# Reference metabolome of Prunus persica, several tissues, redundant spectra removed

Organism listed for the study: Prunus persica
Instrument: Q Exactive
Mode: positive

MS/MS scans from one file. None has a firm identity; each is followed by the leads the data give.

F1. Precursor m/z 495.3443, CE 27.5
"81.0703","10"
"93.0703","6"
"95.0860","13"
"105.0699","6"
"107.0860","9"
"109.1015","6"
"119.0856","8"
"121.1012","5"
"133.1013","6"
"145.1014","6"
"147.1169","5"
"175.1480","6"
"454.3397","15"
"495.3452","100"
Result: Likely formula C30H48O4 ([M+Na]+, ion C30H48NaO4+).
Peak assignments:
81.0703 C6H9+
93.0703 C7H9+
95.0860 C7H11+
105.0699 C8H9+
107.0860 C8H11+
109.1015 C8H13+
119.0856 C9H11+
121.1012 C9H13+
133.1013 C10H13+
145.1014 C11H13+
147.1169 C11H15+
175.1480 C13H19+
495.3452 C30H48NaO4+ precursor

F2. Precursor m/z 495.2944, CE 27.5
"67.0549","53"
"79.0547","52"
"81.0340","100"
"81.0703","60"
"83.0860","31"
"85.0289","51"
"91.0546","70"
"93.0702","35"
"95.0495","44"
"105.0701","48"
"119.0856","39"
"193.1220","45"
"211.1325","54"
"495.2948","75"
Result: Best ion formula, uncertain: C27H43O8+.
Peak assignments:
67.0549 C5H7+
79.0547 C6H7+
81.0340 C5H5O+
81.0703 C6H9+
83.0860 C6H11+
85.0289 C4H5O2+
91.0546 C7H7+
93.0702 C7H9+
95.0495 C6H7O+
105.0701 C8H9+
119.0856 C9H11+
193.1220 C12H17O2+
211.1325 C12H19O3+
495.2948 C27H43O8+ precursor

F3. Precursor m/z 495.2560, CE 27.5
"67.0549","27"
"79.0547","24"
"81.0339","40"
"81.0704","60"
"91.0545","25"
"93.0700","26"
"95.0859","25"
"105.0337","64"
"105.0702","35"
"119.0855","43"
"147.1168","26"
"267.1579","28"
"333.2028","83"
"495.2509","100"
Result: Neutral losses: C6H10O5 to 333.2028. Low-mass fragments fit 147.1168 C11H15+, 119.0855 C9H11+, 105.0702 C8H9+, 95.0859 C7H11+, 93.0700 C7H9+, 91.0545 C7H7+, 81.0704 C6H9+, 81.0339 C5H5O+, 79.0547 C6H7+, 67.0549 C5H7+. Often a marker: 91.0545 (benzyl or tropylium); isomers are possible. Formula candidates: C24H40NaO9+ 0.29. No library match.

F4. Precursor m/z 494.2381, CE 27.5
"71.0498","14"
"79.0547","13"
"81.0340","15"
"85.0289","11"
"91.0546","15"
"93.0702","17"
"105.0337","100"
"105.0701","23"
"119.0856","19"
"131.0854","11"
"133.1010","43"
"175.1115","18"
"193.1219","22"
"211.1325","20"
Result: Best ion formula, uncertain: C25H36NO9+.
Peak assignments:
71.0498 C4H7O+
79.0547 C6H7+
81.0340 C5H5O+
85.0289 C4H5O2+
91.0546 C7H7+
93.0702 C7H9+
105.0337 C7H5O+
105.0701 C8H9+
119.0856 C9H11+
131.0854 C10H11+
133.1010 C10H13+
175.1115 C12H15O+
193.1219 C12H17O2+
211.1325 C12H19O3+

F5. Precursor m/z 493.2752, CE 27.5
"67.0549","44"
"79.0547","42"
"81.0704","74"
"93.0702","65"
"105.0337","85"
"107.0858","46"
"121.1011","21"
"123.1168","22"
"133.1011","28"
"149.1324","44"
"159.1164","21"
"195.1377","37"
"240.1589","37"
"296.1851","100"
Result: Formula candidates: C22H41N2O10+ 0.61. Assuming C22H41N2O10+: peaks explained: 296.1851 C16H26NO4+, 240.1589 C13H22NO3+, 195.1377 C12H19O2+, 159.1164 C12H15+, 149.1324 C11H17+, 133.1011 C10H13+, 123.1168 C9H15+, 121.1011 C9H13+, 107.0858 C8H11+, 105.0337 C7H5O+, 93.0702 C7H9+, 81.0704 C6H9+, 79.0547 C6H7+, 67.0549 C5H7+. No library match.

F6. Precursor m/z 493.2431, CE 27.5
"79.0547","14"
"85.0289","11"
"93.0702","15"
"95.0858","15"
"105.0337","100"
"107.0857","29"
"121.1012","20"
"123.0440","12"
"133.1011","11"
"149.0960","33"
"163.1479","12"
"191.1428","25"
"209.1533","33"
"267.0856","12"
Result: Best ion formula, uncertain: C26H37O9+.
Peak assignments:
79.0547 C6H7+
85.0289 C4H5O2+
93.0702 C7H9+
95.0858 C7H11+
105.0337 C7H5O+
107.0857 C8H11+
121.1012 C9H13+
123.0440 C7H7O2+
133.1011 C10H13+
149.0960 C10H13O+
163.1479 C12H19+
191.1428 C13H19O+
209.1533 C13H21O2+
267.0856 C13H15O6+

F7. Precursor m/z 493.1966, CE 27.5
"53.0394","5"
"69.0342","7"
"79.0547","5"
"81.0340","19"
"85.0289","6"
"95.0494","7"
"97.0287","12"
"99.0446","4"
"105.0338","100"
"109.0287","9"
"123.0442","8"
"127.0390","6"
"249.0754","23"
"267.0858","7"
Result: Best ion formula, uncertain: C27H29N2O7+.
Peak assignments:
53.0394 C4H5+
69.0342 C4H5O+
79.0547 C6H7+
81.0340 C5H5O+
85.0289 C4H5O2+
95.0494 C6H7O+
97.0287 C5H5O2+
105.0338 C7H5O+
109.0287 C6H5O2+
123.0442 C7H7O2+
127.0390 C6H7O3+
249.0754 C13H13O5+
267.0858 C13H15O6+

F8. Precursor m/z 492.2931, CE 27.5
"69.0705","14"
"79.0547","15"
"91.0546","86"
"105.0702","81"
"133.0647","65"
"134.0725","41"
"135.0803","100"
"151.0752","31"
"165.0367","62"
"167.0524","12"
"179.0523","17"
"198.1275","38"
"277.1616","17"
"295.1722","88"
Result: Low-mass fragments fit 135.0803 C9H11O+, 105.0702 C8H9+, 91.0546 C7H7+, 79.0547 C6H7+, 69.0705 C5H9+. Often a marker: 91.0546 (benzyl or tropylium); isomers are possible. Formula candidates: C31H42NO2S+ 0.16. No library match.

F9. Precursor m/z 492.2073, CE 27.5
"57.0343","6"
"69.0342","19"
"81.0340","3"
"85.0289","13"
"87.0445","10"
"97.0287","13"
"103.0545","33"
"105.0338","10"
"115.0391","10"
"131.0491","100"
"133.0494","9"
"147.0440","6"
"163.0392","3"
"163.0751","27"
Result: Tentatively COc1cc(C=CCO)ccc1OC1OC(COC2OCC(O)(CO)C2O)C(O)C(O)C1O or a related isomer (C21H30O12, [M+NH4]+).
Peak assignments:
57.0343 C3H5O+
69.0342 C4H5O+
85.0289 C4H5O2+
87.0445 C4H7O2+
97.0287 C5H5O2+
103.0545 C8H7+
105.0338 C7H5O+
115.0391 C5H7O3+
131.0491 C9H7O+
133.0494 C5H9O4+
147.0440 C9H7O2+
163.0751 C10H11O2+
Chance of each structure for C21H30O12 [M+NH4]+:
COc1cc(C=CCO)ccc1OC1OC(CO)C(O)C(OC2OCC(O)(CO)C2O)C1O 6%
COc1cc(C=CCOC2OC(COC3OCC(O)(CO)C3O)C(O)C(O)C2O)ccc1O 4%
COc1cc(C=CCO)ccc1OC1OC(COC2OCC(O)(CO)C2O)C(O)C(O)C1O 4%
something else 86%

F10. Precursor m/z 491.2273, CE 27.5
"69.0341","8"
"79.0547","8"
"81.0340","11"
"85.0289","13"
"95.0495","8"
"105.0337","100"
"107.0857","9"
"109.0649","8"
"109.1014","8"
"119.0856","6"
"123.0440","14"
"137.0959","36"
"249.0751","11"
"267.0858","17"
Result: Formula candidates: C26H35O9+ 0.84. Top candidate: [M+H]+ of C26H34O9. Assuming C26H35O9+: fragments: 267.0858 C13H15O6+, 249.0751 C13H13O5+, 137.0959 C9H13O+, 123.0440 C7H7O2+, 119.0856 C9H11+, 109.1014 C8H13+, 109.0649 C7H9O+, 107.0857 C8H11+, 105.0337 C7H5O+, 95.0495 C6H7O+, 85.0289 C4H5O2+, 81.0340 C5H5O+, 79.0547 C6H7+, 69.0341 C4H5O+. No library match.

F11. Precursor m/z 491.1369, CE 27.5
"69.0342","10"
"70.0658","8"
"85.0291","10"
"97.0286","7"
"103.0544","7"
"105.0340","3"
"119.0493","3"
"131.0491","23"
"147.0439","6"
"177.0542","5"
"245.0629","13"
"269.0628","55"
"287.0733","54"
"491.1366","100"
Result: Low-mass fragments fit 103.0544 C8H7+, 97.0286 C5H5O2+, 85.0291 C4H5O2+, 70.0658 C4H8N+, 69.0342 C4H5O+. No confident formula. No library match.

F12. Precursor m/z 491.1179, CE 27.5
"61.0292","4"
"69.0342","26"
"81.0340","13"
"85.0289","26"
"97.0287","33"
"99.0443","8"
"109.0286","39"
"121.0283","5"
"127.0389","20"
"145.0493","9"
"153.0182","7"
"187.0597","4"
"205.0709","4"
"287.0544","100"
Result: [M+H]+ of C23H22O12; probably kaempferol-O-acetylhexoside, CC(=O)OCC1OC(Oc2c(-c3ccc(O)cc3)oc3cc(O)cc(O)c3c2=O)C(O)C(O)C1O or a near isomer. Likely class: Flavonoids.
Peak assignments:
69.0342 C4H5O+
81.0340 C5H5O+
85.0289 C4H5O2+
97.0287 C5H5O2+
99.0443 C5H7O2+
109.0286 C6H5O2+
121.0283 C7H5O2+
127.0389 C6H7O3+
145.0493 C6H9O4+
153.0182 C7H5O4+
205.0709 C8H13O6+
287.0544 C15H11O6+
Chance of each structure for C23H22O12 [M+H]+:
kaempferol-O-acetylhexoside, CC(=O)OCC1OC(Oc2c(-c3ccc(O)cc3)oc3cc(O)cc(O)c3c2=O)C(O)C(O)C1O 20%
something else 80%

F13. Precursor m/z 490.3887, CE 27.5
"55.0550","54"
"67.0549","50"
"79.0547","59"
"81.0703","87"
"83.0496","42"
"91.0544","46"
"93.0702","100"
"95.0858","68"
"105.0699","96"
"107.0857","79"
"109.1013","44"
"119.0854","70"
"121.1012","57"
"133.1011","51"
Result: Likely formula C30H48O4 ([M+NH4]+, ion C30H52NO4+).
Peak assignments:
55.0550 C4H7+
67.0549 C5H7+
79.0547 C6H7+
81.0703 C6H9+
83.0496 C5H7O+
91.0544 C7H7+
93.0702 C7H9+
95.0858 C7H11+
105.0699 C8H9+
107.0857 C8H11+
109.1013 C8H13+
119.0854 C9H11+
121.1012 C9H13+
133.1011 C10H13+

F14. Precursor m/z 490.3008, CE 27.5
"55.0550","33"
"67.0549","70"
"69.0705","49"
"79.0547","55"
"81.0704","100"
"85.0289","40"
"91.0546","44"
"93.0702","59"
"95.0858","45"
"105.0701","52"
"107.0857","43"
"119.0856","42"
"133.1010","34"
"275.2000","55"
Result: Best ion formula, uncertain: C24H44NO9+.
Peak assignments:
55.0550 C4H7+
67.0549 C5H7+
69.0705 C5H9+
79.0547 C6H7+
81.0704 C6H9+
85.0289 C4H5O2+
91.0546 C7H7+
93.0702 C7H9+
95.0858 C7H11+
105.0701 C8H9+
107.0857 C8H11+
119.0856 C9H11+
133.1010 C10H13+

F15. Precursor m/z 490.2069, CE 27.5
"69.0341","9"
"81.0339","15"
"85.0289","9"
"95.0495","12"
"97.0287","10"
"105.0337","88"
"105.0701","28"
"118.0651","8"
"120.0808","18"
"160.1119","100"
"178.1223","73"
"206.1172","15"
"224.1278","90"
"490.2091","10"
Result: Best ion formula, uncertain: C25H32NO9+.
Peak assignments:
69.0341 C4H5O+
81.0339 C5H5O+
85.0289 C4H5O2+
95.0495 C6H7O+
97.0287 C5H5O2+
105.0337 C7H5O+
105.0701 C8H9+
118.0651 C8H8N+
120.0808 C8H10N+
160.1119 C11H14N+
178.1223 C11H16NO+
206.1172 C12H16NO2+
224.1278 C12H18NO3+
490.2091 C25H32NO9+ precursor
